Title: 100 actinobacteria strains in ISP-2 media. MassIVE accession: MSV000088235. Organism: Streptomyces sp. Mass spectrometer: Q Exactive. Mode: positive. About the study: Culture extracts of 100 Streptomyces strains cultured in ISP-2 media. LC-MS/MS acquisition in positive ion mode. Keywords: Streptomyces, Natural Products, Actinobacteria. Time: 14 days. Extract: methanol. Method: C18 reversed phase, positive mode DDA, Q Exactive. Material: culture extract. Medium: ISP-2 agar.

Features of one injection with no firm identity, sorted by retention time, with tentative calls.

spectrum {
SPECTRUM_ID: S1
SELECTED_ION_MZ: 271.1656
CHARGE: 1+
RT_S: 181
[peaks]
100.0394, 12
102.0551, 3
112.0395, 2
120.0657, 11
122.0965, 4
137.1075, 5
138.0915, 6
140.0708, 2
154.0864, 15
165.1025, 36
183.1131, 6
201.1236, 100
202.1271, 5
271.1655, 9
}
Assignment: Likely formula C13H22N2O4 ([M+H]+, ion C13H23N2O4+).
Fragment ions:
  271.1655 = precursor
  183.1131 = C9H15N2O2+
  165.1025 = C9H13N2O+
  154.0864 = C8H12NO2+
  138.0915 = C8H12NO+
  137.1075 = C8H13N2+
  120.0657 = C4H10NO3+
  100.0394 = C4H6NO2+

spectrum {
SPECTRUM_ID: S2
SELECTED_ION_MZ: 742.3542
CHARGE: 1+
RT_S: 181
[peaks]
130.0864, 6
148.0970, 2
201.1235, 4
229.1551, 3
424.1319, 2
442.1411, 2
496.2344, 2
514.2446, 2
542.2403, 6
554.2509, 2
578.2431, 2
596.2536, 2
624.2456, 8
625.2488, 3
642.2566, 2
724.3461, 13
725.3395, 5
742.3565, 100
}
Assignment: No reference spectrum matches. Tentative formulas, best first: C38H52N3O12+ 0.25. Mass differences fit H2O to 724.3461. Fragments with one fitting formula: 148.0970 C6H14NO3+, 130.0864 C6H12NO2+.

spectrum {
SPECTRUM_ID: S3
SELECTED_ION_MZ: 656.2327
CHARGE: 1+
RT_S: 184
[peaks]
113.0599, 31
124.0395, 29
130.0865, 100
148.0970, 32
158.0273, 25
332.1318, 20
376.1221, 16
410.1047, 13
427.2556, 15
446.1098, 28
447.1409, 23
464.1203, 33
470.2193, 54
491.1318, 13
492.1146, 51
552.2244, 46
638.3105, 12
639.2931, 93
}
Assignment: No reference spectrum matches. Formula: undetermined. Fragments with one fitting formula: 148.0970 C6H14NO3+, 130.0865 C6H12NO2+, 124.0395 C6H6NO2+, 113.0599 C6H9O2+.

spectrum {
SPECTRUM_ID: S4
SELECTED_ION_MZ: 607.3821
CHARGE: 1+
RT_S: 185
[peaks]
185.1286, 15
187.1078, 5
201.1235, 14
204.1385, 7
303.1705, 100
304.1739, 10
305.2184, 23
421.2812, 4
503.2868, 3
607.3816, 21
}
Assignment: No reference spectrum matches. Formula: undetermined.

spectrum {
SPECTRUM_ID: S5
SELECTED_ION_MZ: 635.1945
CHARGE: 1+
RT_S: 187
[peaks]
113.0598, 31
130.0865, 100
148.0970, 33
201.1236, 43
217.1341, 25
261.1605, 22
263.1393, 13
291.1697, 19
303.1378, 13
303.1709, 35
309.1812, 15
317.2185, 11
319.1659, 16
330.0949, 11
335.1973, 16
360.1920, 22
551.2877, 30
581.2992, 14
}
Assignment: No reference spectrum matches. Formula: undetermined. Fragments with one fitting formula: 148.0970 C6H14NO3+, 130.0865 C6H12NO2+, 113.0598 C6H9O2+.

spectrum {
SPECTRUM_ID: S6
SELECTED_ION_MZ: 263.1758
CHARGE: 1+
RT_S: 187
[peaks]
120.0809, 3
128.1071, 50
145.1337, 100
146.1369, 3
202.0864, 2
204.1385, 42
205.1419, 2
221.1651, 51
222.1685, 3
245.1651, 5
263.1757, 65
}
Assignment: Likely N1-acetyl-N7-phenylacetyl cadaverine, CC(=O)NCCCCCNC(=O)Cc1ccccc1 (C15H22N2O2, [M+H]+). Likely class: Benzene and substituted derivatives.
Possible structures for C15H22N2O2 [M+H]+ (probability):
  N1-acetyl-N7-phenylacetyl cadaverine, CC(=O)NCCCCCNC(=O)Cc1ccccc1 (80%)
  not listed (20%)
Fragment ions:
  263.1757 = precursor
  245.1651 = C15H21N2O+
  221.1651 = C13H21N2O+
  204.1385 = C13H18NO+
  145.1337 = C7H17N2O+
  128.1071 = C7H14NO+

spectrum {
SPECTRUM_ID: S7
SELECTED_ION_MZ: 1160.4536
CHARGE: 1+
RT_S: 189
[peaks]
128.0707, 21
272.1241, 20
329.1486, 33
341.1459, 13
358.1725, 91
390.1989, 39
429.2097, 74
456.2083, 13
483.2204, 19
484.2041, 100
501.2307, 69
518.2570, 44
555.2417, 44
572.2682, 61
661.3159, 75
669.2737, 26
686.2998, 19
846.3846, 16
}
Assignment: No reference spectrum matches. Formula: undetermined. Fragments with one fitting formula: 128.0707 C6H10NO2+.

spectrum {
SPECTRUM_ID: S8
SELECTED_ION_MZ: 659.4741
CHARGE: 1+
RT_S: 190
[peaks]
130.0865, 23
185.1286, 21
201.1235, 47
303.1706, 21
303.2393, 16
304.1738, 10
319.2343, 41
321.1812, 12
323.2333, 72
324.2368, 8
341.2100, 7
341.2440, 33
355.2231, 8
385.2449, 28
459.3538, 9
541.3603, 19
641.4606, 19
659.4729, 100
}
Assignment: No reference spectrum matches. Tentative formulas, best first: C37H63N4O6+ 0.15. Fragments with one fitting formula: 130.0865 C6H12NO2+.

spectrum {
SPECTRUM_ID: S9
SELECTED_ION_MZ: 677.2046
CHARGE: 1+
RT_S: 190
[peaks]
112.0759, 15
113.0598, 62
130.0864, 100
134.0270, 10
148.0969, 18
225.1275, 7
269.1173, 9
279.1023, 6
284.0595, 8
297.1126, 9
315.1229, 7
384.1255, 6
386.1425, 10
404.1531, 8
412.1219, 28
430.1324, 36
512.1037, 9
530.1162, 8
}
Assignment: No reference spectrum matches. Formula: undetermined. Fragments with one fitting formula: 148.0969 C6H14NO3+, 130.0864 C6H12NO2+, 113.0598 C6H9O2+, 112.0759 C6H10NO+.

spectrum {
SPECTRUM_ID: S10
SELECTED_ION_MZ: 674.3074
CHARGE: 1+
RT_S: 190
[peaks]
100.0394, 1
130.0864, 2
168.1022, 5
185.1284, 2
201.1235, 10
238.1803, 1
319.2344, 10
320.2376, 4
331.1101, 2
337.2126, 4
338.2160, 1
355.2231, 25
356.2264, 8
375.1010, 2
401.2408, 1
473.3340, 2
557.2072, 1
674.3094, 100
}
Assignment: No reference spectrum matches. Formula: undetermined. Fragments with one fitting formula: 130.0864 C6H12NO2+, 100.0394 C4H6NO2+.

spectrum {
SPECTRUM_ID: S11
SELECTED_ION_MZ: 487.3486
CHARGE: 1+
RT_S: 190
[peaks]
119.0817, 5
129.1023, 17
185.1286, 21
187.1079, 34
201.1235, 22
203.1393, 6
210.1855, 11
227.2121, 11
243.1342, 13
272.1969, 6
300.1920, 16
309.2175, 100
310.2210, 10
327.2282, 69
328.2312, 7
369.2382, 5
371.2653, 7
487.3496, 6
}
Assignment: Best ion formula, uncertain: C24H47N4O6+.
Fragment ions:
  487.3496 = precursor
  371.2653 = C18H35N4O4+
  369.2382 = C19H33N2O5+
  327.2282 = C17H31N2O4+
  309.2175 = C17H29N2O3+
  300.1920 = C14H26N3O4+
  272.1969 = C13H26N3O3+
  243.1342 = C11H19N2O4+
  227.2121 = C13H27N2O+
  210.1855 = C13H24NO+
  203.1393 = C9H19N2O3+
  187.1079 = C8H15N2O3+
  185.1286 = C9H17N2O2+
  129.1023 = C6H13N2O+
  119.0817 = C4H11N2O2+

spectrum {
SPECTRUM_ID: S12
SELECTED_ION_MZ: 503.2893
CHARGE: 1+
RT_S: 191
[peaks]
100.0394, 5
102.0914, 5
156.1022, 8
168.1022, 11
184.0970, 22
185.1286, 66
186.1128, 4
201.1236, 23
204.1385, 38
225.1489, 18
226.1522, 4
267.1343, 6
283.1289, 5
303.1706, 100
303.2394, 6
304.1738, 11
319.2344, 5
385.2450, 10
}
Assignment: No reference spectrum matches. Formula: undetermined. Fragments with one fitting formula: 156.1022 C8H14NO2+, 102.0914 C5H12NO+.

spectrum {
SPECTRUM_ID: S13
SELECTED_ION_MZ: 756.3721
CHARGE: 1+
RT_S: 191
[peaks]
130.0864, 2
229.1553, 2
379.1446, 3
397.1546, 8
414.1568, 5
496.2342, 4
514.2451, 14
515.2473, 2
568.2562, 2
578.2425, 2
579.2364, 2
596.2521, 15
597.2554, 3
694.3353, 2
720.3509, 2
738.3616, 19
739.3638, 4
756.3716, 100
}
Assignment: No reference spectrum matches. Formula: undetermined. Mass differences fit H2O to 738.3616, 2 H2O to 720.3509. Fragments with one fitting formula: 130.0864 C6H12NO2+.

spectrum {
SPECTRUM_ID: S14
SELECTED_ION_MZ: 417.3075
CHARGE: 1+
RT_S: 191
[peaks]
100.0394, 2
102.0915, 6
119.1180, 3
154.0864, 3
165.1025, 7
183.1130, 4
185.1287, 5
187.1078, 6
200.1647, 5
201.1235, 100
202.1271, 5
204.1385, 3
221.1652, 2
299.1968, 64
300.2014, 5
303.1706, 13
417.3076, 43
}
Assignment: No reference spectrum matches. Tentative formulas, best first: C20H41N4O5+ 0.16. Fragments with one fitting formula: 165.1025 C9H13N2O+, 102.0915 C5H12NO+.

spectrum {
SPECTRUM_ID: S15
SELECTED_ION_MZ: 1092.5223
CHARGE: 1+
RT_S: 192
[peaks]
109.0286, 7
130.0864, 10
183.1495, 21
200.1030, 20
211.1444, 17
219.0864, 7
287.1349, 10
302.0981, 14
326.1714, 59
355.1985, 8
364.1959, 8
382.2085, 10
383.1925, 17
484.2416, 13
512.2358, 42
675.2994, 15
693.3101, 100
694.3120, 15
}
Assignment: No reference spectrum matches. Formula: undetermined. Fragments with one fitting formula: 130.0864 C6H12NO2+, 109.0286 C6H5O2+.
